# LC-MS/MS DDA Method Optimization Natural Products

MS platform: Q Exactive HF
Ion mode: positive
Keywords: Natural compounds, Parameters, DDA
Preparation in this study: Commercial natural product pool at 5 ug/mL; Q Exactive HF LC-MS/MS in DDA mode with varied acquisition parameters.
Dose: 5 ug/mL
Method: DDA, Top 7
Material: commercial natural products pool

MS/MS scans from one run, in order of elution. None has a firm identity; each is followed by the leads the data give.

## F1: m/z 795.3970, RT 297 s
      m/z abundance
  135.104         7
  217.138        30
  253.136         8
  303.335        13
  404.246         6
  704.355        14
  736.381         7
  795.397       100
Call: Ion formula probably C45H55N4O9+. This scan alone may not settle the call.

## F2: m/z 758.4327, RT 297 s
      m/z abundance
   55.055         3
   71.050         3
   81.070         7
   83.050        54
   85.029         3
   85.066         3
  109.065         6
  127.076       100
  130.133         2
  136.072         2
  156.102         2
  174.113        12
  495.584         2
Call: Tentatively CCC(=O)OC1C=CC=CCC(C)OC(=O)CC(O)C(OC)C(OC2OC(C)C(OC3CC(C)(O)C(O)C(C)O3)C(N(C)C)C2O)C(CC=O)CC1C or a related isomer (C38H63NO14, [M+H]+). Estimated probability 0.52.
Fragment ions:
  81.070 = C6H9+
  83.050 = C5H7O+
  109.065 = C7H9O+
  127.076 = C7H11O2+
  174.113 = C8H16NO3+
Structure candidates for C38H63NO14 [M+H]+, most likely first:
  Leucomycin A7, CCC(=O)OC1C(C)OC(OC2C(C)OC(OC3C(CC=O)CC(C)C(O)C=CC=CCC(C)OC(=O)CC(O)C3OC)C(O)C2N(C)C)CC1(C)O (16%)
  CCC(=O)OC1C=CC=CCC(C)OC(=O)CC(O)C(OC)C(OC2OC(C)C(OC3CC(C)(O)C(O)C(C)O3)C(N(C)C)C2O)C(CC=O)CC1C (3%)
  not listed (81%)

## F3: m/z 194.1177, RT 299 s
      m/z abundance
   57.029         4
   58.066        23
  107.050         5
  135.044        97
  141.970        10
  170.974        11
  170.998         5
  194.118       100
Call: Tentatively (4-carboxyphenyl)methyl-trimethylazanium, C[N+](C)(C)Cc1ccc(C(=O)O)cc1 (C11H16NO2, [M]+). Estimated probability 0.56.
Fragment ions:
  58.066 = C3H8N+
  107.050 = C7H7O+
  135.044 = C8H7O2+
  194.118 = C11H16NO2+ (precursor)
Structure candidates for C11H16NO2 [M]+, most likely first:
  (4-carboxyphenyl)methyl-trimethylazanium, C[N+](C)(C)Cc1ccc(C(=O)O)cc1 (56%)
  (3-carboxyphenyl)methyl-trimethylazanium, C[N+](C)(C)Cc1cccc(C(=O)O)c1 (6%)
  not listed (38%)

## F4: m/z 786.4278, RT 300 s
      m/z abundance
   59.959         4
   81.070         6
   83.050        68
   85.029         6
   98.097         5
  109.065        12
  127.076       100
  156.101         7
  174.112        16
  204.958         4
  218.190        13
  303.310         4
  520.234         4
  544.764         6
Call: Tentatively Leucomycin A8, COC1C(OC(C)=O)CC(=O)OC(C)CC=CC=CC(O)C(C)CC(CC=O)C1OC1OC(C)C(OC2CC(C)(O)C(OC(C)=O)C(C)O2)C(N(C)C)C1O or a related isomer (C39H63NO15, [M+H]+). Estimated probability 0.53.
Fragment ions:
  81.070 = C6H9+
  83.050 = C5H7O+
  85.029 = C4H5O2+
  98.097 = C6H12N+
  109.065 = C7H9O+
  127.076 = C7H11O2+
  156.101 = C8H14NO2+
  174.112 = C8H16NO3+
  218.190 = C15H24N+
Structure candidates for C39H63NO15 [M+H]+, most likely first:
  Leucomycin A8, COC1C(OC(C)=O)CC(=O)OC(C)CC=CC=CC(O)C(C)CC(CC=O)C1OC1OC(C)C(OC2CC(C)(O)C(OC(C)=O)C(C)O2)C(N(C)C)C1O (9%)
  COC1C(OC(C)=O)CC(=O)OC(C)CC=CC=CC(O)C(C)CC(CC=O)C1OC1OC(C)C(OC2CC(C)(OC(C)=O)C(O)C(C)O2)C(N(C)C)C1O (5%)
  COC1C(OC(C)=O)CC(=O)OC(C)CC=CC=CC(OC(C)=O)C(C)CC(CC=O)C1OC1OC(C)C(OC2CC(C)(O)C(O)C(C)O2)C(N(C)C)C1O (3%)
  COC1C(O)CC(=O)OC(C)CC=CC=CC(OC(C)=O)C(C)CC(CC=O)C1OC1OC(C)C(OC2CC(C)(O)C(OC(C)=O)C(C)O2)C(N(C)C)C1O (3%)
  not listed (80%)

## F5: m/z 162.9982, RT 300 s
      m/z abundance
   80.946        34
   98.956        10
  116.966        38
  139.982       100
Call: Reads as inorganic or metal-containing ion. Estimated probability 0.80.

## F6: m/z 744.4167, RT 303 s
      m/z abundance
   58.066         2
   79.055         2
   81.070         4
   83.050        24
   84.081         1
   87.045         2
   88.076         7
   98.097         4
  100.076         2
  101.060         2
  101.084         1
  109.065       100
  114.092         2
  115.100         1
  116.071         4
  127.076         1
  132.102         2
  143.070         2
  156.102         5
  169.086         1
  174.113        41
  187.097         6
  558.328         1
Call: Tentatively Leucomycin A9, COC1C(O)CC(=O)OC(C)CC=CC=CC(O)C(C)CC(CC=O)C1OC1OC(C)C(OC2CC(C)(O)C(OC(C)=O)C(C)O2)C(N(C)C)C1O (C37H61NO14, [M+H]+). Likely class: Organooxygen compounds. Estimated probability 0.69.
Fragment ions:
  83.050 = C5H7O+
  88.076 = C4H10NO+
  98.097 = C6H12N+
  109.065 = C7H9O+
  156.102 = C8H14NO2+
  174.113 = C8H16NO3+
  187.097 = C9H15O4+
Structure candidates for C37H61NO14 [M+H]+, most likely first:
  Leucomycin A9, COC1C(O)CC(=O)OC(C)CC=CC=CC(O)C(C)CC(CC=O)C1OC1OC(C)C(OC2CC(C)(O)C(OC(C)=O)C(C)O2)C(N(C)C)C1O (69%)
  COC1C(OC(C)=O)CC(=O)OC(C)CC=CC=CC(O)C(C)CC(CC=O)C1OC1OC(C)C(OC2CC(C)(O)C(O)C(C)O2)C(N(C)C)C1O (4%)
  not listed (27%)

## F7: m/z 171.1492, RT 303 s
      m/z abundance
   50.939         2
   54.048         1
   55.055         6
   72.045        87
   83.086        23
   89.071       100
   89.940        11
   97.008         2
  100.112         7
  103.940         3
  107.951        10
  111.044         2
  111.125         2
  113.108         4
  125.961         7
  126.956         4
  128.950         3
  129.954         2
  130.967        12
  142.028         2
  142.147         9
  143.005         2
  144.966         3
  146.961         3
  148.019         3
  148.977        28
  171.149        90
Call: Likely formula C9H18N2O ([M+H]+, ion C9H19N2O+). Estimated probability 0.87.
Fragment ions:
  55.055 = C4H7+
  72.045 = C3H6NO+
  83.086 = C6H11+
  89.071 = C3H9N2O+
  100.112 = C6H14N+
  113.108 = C6H13N2+
  171.149 = C9H19N2O+ (precursor)
Structure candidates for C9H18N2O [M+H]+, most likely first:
  3-Cyclohexyl-1,1-dimethylurea, CN(C)C(=O)NC1CCCCC1 (49%)
  not listed (51%)

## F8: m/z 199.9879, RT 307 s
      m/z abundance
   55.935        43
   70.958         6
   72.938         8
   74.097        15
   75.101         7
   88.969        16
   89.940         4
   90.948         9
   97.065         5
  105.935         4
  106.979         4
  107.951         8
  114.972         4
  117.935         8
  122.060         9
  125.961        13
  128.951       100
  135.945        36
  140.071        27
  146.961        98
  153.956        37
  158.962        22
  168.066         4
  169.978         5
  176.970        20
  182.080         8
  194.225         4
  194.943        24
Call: Reads as inorganic or metal-containing ion. Estimated probability 0.80.

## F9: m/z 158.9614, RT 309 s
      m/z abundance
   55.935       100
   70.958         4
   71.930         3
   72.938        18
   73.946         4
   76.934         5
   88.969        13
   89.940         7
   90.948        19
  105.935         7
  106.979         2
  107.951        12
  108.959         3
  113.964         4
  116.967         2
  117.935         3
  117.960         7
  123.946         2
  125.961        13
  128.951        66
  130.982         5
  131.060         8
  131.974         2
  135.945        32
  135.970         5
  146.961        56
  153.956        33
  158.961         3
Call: Reads as inorganic or metal-containing ion. Estimated probability 0.80.

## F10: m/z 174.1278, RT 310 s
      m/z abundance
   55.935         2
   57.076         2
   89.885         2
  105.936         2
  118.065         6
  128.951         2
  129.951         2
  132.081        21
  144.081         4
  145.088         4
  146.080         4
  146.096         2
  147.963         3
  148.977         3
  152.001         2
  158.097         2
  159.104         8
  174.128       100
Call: [M+H]+ of C12H15N, probably 2,2,4-Trimethyl-1,2-dihydroquinoline, CC1=CC(C)(C)Nc2ccccc21. Likely class: Quinolines and derivatives. Estimated probability 0.89.
Fragment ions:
  118.065 = C8H8N+
  132.081 = C9H10N+
  144.081 = C10H10N+
  145.088 = C10H11N+•
  146.096 = C10H12N+
  158.097 = C11H12N+
  159.104 = C11H13N+•
  174.128 = C12H16N+ (precursor)
Structure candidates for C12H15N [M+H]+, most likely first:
  2,2,4-Trimethyl-1,2-dihydroquinoline, CC1=CC(C)(C)Nc2ccccc21 (89%)
  not listed (11%)

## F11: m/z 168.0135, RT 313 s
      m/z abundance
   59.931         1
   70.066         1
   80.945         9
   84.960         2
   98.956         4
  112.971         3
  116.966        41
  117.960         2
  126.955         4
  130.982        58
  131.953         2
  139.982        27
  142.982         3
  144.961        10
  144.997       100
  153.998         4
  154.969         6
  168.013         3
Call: Reads as inorganic or metal-containing ion. Estimated probability 0.80.

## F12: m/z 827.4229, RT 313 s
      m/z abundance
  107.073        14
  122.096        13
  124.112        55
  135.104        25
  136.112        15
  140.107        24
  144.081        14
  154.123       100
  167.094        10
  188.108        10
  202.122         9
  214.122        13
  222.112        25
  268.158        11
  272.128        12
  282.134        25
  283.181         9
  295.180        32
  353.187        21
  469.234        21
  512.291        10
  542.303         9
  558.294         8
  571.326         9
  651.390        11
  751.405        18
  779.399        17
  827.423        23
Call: Likely formula C46H58N4O10 ([M+H]+, ion C46H59N4O10+). Estimated probability 0.86.
Fragment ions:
  107.073 = C7H9N+•
  122.096 = C8H12N+
  124.112 = C8H14N+
  135.104 = C9H13N+•
  136.112 = C9H14N+
  140.107 = C8H14NO+
  144.081 = C10H10N+
  154.123 = C9H16NO+
  167.094 = C9H13NO2+•
  188.108 = C12H14NO+
  202.122 = C13H16NO+
  214.122 = C14H16NO+
  222.112 = C12H16NO3+
  268.158 = C17H20N2O+•
  272.128 = C16H18NO3+
  282.134 = C14H20NO5+
  283.181 = C18H23N2O+
  295.180 = C19H23N2O+
  353.187 = C21H25N2O3+
  469.234 = C26H33N2O6+
  512.291 = C32H38N3O3+
  542.303 = C33H40N3O4+
  571.326 = C33H47O8+
  827.423 = C46H59N4O10+ (precursor)
Structure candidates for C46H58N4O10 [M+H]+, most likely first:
  CCC1(O)CC2CN(CCc3c([nH]c4ccccc34)C(C(=O)OC)(c3cc4c(cc3OC)N(C)C3C(O)(C(=O)OC)C(OC(C)=O)C5(CC)C=CC[N+]6([O-])CCC43C56)C2)C1 (10%)
  CCC1(O)CC2CC(C(=O)OC)(c3cc4c(cc3OC)N(C)C3C(O)(C(=O)OC)C(OC(C)=O)C5(CC)C=CCN6CCC43C65)c3[nH]c4ccccc4c3CC[N+]([O-])(C2)C1 (7%)
  CCC1(O)CC2CN(CCc3c([nH]c4ccccc34)C(C(=O)OC)(c3cc4c(cc3OC)N(C)C3C(O)(C(=O)OC)C(OC(=O)CO)C5(CC)C=CCN6CCC43C65)C2)C1 (7%)
  not listed (76%)

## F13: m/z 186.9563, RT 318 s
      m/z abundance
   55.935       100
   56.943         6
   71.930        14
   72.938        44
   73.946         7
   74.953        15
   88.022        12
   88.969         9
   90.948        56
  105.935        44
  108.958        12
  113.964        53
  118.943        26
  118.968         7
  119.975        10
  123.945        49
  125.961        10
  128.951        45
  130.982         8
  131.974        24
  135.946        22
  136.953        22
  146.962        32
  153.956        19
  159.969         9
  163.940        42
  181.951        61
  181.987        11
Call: Reads as inorganic or metal-containing ion. Estimated probability 0.80.

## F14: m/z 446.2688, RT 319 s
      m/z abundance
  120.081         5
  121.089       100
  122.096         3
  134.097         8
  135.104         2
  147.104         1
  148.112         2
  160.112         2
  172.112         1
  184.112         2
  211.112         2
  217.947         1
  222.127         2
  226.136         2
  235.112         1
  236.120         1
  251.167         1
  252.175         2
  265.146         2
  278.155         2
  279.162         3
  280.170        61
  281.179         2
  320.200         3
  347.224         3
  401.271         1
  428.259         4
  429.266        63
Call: Tentatively CN(C)c1ccc(C2CC3(C)C(CCC3(O)C#CCO)C3CCC4=CC(=O)CCC4=C23)cc1 or a related isomer (C29H35NO3, [M+H]+). Estimated probability 0.50.
Fragment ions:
  120.081 = C8H10N+
  121.089 = C8H11N+•
  134.097 = C9H12N+
  280.170 = C19H22NO+
  429.266 = C29H35NO2+•
Structure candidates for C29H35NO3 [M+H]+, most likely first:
  CN(C)c1ccc(C2CC3(C)C(CCC3(O)C#CCO)C3CCC4=CC(=O)CCC4=C23)cc1 (16%)
  CC#CC1(O)CCC2C3CCC4=CC(=O)CCC4=C3C(c3ccc([N+](C)(C)[O-])cc3)CC21C (13%)
  CC#CC1(O)CCC2C3CCC4=CC(=O)CCC4=C3C(c3ccc(N(C)C)cc3)OCC21C (5%)
  CC#CC1(O)OCCC2C3CCC4=CC(=O)CCC4=C3C(c3ccc(N(C)C)cc3)CC21C (3%)
  CN(C)c1ccc(C2CC3(C)C(CCC34CCC(=O)O4)C3CCC4=CC(=O)CCC4=C23)cc1 (3%)
  not listed (60%)

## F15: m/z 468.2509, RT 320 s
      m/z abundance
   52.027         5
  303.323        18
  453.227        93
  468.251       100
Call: Likely formula C29H35NO3 ([M+Na]+, ion C29H35NNaO3+). Another ion of the same compound would help confirm this. Estimated probability 0.71.
Fragment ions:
  453.227 = C28H32NNaO3+•
  468.251 = C29H35NNaO3+ (precursor)

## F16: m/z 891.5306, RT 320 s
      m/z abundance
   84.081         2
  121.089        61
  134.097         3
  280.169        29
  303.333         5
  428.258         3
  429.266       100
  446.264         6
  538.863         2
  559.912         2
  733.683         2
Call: Ion formula probably C58H71N2O6+. Another ion of the same compound would help confirm this. Estimated probability 0.67.
Fragment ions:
  121.089 = C8H11N+•
  280.169 = C19H22NO+
  429.266 = C29H35NO2+•

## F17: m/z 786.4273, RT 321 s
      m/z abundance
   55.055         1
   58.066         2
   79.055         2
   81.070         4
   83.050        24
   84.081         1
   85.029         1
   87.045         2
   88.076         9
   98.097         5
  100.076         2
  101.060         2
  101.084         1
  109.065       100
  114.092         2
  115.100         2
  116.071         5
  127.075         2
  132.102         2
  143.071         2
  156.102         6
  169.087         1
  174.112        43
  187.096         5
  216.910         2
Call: Likely formula C39H63NO15 ([M+H]+, ion C39H64NO15+). Likely class: Carboxylic acids and derivatives. Estimated probability 1.00.
Fragment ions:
  83.050 = C5H7O+
  88.076 = C4H10NO+
  98.097 = C6H12N+
  109.065 = C7H9O+
  116.071 = C5H10NO2+
  156.102 = C8H14NO2+
  174.112 = C8H16NO3+
  187.096 = C9H15O4+
Structure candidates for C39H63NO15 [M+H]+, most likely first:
  Leucomycin A8, COC1C(OC(C)=O)CC(=O)OC(C)CC=CC=CC(O)C(C)CC(CC=O)C1OC1OC(C)C(OC2CC(C)(O)C(OC(C)=O)C(C)O2)C(N(C)C)C1O (30%)
  COC1C(O)CC(=O)OC(C)CC=CC=CC(OC(C)=O)C(C)CC(CC=O)C1OC1OC(C)C(OC2CC(C)(O)C(OC(C)=O)C(C)O2)C(N(C)C)C1O (6%)
  not listed (64%)

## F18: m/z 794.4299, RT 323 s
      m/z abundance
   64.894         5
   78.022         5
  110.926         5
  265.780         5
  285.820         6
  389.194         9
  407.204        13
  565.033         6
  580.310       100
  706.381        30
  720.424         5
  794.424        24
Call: Tentatively Leucomycin A5, CCCC(=O)OC1C(C)OC(OC2C(C)OC(OC3C(CC=O)CC(C)C(O)C=CC=CCC(C)OC(=O)CC(O)C3OC)C(O)C2N(C)C)CC1(C)O or a related isomer (C39H65NO14, [M+Na]+). Likely class: Organooxygen compounds. Estimated probability 0.51.
Fragment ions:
  389.194 = C20H30NaO6+
  407.204 = C20H32NaO7+
  580.310 = C28H47NNaO10+
  706.381 = C37H56NO12+
  794.424 = C39H65NNaO14+ (precursor)
Structure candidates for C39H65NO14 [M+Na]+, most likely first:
  CCCC(=O)OC1(C)CC(OC2C(C)OC(OC3C(CC=O)CC(C)C(O)C=CC=CCC(C)OC(=O)CC(O)C3OC)C(O)C2N(C)C)OC(C)C1O (8%)
  Leucomycin A5, CCCC(=O)OC1C(C)OC(OC2C(C)OC(OC3C(CC=O)CC(C)C(O)C=CC=CCC(C)OC(=O)CC(O)C3OC)C(O)C2N(C)C)CC1(C)O (7%)
  not listed (85%)

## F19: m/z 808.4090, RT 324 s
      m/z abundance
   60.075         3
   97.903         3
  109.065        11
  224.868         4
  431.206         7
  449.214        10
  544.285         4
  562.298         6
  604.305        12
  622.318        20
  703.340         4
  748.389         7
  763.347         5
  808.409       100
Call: Tentatively Leucomycin A8, COC1C(OC(C)=O)CC(=O)OC(C)CC=CC=CC(O)C(C)CC(CC=O)C1OC1OC(C)C(OC2CC(C)(O)C(OC(C)=O)C(C)O2)C(N(C)C)C1O or a related isomer (C39H63NO15, [M+Na]+). Likely class: Carboxylic acids and derivatives. Estimated probability 0.52.
Fragment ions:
  109.065 = C7H9O+
  449.214 = C22H34NaO8+
  562.298 = C28H45NNaO9+
  748.389 = C37H59NNaO13+
  808.409 = C39H63NNaO15+ (precursor)
Structure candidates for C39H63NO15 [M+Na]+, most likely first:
  Leucomycin A8, COC1C(OC(C)=O)CC(=O)OC(C)CC=CC=CC(O)C(C)CC(CC=O)C1OC1OC(C)C(OC2CC(C)(O)C(OC(C)=O)C(C)O2)C(N(C)C)C1O (25%)
  COC1C(O)CC(=O)OC(C)CC=CC=CC(OC(C)=O)C(C)CC(CC=O)C1OC1OC(C)C(OC2CC(C)(O)C(OC(C)=O)C(C)O2)C(N(C)C)C1O (15%)
  COC1C(OC(C)=O)CC(=O)OC(C)CC=CC=CC(O)C(C)CC(CC=O)C1OC1OC(C)C(OC2CC(C)(OC(C)=O)C(O)C(C)O2)C(N(C)C)C1O (12%)
  not listed (48%)
